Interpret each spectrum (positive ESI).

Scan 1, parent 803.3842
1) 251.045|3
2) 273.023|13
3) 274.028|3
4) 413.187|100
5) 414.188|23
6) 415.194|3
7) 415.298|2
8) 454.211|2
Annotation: Best ion formula, uncertain: C44H62NaO8P2+. (p = 0.65). Retention 7.5 min.

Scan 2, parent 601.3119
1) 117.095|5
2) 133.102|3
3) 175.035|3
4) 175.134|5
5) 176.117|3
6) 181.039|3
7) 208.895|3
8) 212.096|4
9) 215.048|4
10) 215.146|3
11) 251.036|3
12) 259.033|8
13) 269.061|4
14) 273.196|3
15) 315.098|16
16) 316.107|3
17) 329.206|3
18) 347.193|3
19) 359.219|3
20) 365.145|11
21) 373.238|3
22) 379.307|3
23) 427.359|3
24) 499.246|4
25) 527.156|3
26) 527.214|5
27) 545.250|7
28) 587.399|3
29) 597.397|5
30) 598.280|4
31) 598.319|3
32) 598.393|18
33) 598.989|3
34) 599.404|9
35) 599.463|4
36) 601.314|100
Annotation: Best ion formula, uncertain: C28H51NaO10P+. This scan alone may not settle the call. Retention 7.5 min.

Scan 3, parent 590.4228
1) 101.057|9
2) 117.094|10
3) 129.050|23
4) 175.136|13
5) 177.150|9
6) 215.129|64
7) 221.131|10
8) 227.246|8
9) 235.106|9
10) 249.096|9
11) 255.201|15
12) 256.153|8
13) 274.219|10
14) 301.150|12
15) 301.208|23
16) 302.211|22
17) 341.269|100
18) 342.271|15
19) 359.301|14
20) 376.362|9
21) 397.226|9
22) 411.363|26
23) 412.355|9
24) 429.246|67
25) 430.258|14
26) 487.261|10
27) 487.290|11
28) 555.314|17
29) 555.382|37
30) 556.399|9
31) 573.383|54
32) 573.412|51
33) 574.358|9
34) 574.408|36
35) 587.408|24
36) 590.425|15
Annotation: Best ion formula, uncertain: C31H60NO9+. This scan alone may not settle the call. Retention 7.5 min.

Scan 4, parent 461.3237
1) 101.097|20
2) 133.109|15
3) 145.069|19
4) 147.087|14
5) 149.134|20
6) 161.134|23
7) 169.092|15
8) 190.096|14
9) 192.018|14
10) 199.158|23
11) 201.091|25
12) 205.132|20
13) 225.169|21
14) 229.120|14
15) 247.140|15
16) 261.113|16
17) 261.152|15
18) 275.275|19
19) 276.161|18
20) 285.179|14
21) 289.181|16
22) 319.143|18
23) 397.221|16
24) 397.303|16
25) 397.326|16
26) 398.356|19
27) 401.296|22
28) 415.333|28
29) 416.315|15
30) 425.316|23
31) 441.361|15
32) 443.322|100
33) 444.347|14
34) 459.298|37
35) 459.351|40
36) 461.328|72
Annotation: Best ion formula, uncertain: C28H45O5+. This scan alone may not settle the call. Some main peaks are unassigned, so the spectrum may be mixed. Retention 7.6 min.

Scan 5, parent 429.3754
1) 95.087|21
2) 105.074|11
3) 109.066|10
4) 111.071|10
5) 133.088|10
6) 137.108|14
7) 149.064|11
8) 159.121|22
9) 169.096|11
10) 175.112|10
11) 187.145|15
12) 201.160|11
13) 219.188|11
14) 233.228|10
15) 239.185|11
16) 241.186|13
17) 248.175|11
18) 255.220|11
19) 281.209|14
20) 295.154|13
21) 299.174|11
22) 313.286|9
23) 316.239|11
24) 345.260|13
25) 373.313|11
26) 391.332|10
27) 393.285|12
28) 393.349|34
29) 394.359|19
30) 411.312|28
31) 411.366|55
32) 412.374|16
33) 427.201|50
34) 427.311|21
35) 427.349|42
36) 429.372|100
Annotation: Best ion formula, uncertain: C29H49O2+. This scan alone may not settle the call. Some main peaks are unassigned, so the spectrum may be mixed. Retention 7.6 min.

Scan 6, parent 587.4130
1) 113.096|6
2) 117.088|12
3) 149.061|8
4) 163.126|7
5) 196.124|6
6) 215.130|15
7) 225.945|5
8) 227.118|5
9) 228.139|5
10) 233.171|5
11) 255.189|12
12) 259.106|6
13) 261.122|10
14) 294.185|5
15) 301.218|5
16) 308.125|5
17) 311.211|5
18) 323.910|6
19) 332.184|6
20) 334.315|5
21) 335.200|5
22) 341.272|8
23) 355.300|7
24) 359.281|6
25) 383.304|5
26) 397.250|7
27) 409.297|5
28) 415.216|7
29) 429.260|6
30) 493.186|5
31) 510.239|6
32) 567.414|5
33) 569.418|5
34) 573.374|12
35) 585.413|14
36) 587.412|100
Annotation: Composition C30H60NaO9+; not identified further. Another ion of the same compound would help confirm this. Retention 7.6 min.

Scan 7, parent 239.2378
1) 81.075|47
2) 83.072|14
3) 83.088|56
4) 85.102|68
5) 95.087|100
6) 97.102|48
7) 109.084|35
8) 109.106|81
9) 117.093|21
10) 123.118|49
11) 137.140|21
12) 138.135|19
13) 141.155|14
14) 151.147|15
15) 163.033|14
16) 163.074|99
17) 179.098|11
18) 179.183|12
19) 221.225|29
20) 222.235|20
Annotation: Composition C16H31O+; not identified further. This scan alone may not settle the call. Some main peaks are unassigned, so the spectrum may be mixed. Retention 7.6 min.

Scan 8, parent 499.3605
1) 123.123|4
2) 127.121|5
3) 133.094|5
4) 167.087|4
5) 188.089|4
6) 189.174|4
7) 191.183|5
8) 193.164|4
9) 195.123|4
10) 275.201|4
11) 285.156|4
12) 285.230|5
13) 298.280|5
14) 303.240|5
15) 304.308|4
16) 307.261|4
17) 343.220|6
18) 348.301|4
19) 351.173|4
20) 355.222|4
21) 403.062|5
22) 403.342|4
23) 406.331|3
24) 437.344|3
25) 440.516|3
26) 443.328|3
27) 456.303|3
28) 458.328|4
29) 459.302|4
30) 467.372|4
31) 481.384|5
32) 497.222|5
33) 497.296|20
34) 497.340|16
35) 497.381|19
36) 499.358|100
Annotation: Composition C26H52NaO7+; not identified further. Another ion of the same compound would help confirm this. Retention 7.6 min.

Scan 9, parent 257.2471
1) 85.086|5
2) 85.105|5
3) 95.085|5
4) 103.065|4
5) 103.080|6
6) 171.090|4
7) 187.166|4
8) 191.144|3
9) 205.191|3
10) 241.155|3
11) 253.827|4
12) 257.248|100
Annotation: Best ion formula, uncertain: C16H33O2+. Retention 7.6 min.

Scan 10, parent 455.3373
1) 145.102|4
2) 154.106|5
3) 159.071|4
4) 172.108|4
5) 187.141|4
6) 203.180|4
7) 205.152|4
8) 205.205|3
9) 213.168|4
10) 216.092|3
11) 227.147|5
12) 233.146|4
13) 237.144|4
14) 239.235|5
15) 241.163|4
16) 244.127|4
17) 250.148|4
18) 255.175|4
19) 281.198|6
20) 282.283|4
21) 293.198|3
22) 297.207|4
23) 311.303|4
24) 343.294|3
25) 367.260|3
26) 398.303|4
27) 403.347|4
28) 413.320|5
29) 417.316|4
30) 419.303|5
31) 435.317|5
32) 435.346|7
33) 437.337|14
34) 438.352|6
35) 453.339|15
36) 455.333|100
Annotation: Best ion formula, uncertain: C24H48NaO6+. Another ion of the same compound would help confirm this. Retention 7.7 min.

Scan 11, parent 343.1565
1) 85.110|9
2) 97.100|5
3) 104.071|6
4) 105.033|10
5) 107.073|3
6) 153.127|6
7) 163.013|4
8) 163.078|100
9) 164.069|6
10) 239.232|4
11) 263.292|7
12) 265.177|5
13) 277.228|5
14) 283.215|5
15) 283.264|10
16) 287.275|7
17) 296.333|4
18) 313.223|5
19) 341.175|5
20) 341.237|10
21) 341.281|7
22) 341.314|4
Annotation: Composition C20H23O5+; not identified further. This scan alone may not settle the call. Some main peaks are unassigned, so the spectrum may be mixed. Retention 7.7 min.

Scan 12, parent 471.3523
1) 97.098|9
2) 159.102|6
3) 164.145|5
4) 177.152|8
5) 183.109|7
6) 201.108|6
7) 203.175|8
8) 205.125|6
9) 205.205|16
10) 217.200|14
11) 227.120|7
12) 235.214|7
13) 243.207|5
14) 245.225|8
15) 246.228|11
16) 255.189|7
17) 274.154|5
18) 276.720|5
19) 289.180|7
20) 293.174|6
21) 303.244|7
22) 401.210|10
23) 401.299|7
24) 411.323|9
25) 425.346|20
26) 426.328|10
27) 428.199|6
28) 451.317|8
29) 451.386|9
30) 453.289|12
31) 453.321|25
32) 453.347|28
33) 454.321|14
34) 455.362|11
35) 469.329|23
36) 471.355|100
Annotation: Mass differences fit CH2O2 to 425.346. Fragments with one fitting formula: 164.145 C11H18N+. Retention 7.7 min.

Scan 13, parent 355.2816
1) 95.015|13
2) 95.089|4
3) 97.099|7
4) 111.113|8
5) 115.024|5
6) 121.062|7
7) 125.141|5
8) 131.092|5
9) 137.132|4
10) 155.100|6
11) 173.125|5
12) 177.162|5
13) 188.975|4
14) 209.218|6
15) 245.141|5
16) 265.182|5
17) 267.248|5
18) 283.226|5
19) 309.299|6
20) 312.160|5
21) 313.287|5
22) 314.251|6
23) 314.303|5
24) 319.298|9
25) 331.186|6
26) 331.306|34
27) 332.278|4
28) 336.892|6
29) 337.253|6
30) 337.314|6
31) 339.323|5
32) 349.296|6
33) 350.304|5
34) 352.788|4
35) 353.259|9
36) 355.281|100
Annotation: Best ion formula, uncertain: C21H39O4+. This scan alone may not settle the call. Retention 7.7 min.

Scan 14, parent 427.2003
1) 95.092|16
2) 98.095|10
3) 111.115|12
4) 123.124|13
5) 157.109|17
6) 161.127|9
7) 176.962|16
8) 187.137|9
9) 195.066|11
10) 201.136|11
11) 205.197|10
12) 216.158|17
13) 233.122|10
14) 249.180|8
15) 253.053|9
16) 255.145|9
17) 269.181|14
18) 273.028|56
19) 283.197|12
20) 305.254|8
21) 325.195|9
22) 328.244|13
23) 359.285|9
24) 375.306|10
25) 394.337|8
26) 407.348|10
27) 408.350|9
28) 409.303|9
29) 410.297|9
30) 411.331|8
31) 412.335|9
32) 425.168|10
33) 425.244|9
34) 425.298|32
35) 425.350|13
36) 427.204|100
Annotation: Best ion formula, uncertain: C23H33NaO4P+. Another ion of the same compound would help confirm this. Retention 7.7 min.

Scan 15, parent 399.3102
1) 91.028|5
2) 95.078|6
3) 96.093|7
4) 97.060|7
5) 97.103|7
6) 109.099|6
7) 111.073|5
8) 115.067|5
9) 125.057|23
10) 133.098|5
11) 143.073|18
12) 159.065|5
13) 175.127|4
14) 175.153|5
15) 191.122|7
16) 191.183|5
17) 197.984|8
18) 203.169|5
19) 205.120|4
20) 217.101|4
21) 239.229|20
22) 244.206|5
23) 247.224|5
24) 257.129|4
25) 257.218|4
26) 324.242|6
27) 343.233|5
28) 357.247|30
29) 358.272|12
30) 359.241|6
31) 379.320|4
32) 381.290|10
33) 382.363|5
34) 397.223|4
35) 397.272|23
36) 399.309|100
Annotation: Composition C23H43O5+; not identified further. This scan alone may not settle the call. Retention 7.7 min.

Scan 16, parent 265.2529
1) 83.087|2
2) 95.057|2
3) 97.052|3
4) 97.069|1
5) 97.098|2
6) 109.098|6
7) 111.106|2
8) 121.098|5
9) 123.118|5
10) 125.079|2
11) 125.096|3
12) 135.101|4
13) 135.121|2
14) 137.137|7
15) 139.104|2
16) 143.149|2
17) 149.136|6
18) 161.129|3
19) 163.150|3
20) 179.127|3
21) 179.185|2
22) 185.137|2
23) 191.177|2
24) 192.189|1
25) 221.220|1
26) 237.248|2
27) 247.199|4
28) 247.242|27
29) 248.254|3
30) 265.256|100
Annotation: Composition C18H33O+; not identified further. Retention 7.7 min.

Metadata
Organism: Homo sapiens
Mass spectrometer: maXis
Extract: 80% methanol
Clinical group: deceased
Treatment: decomposition of donor body outdoors
Material: skin swab
Method: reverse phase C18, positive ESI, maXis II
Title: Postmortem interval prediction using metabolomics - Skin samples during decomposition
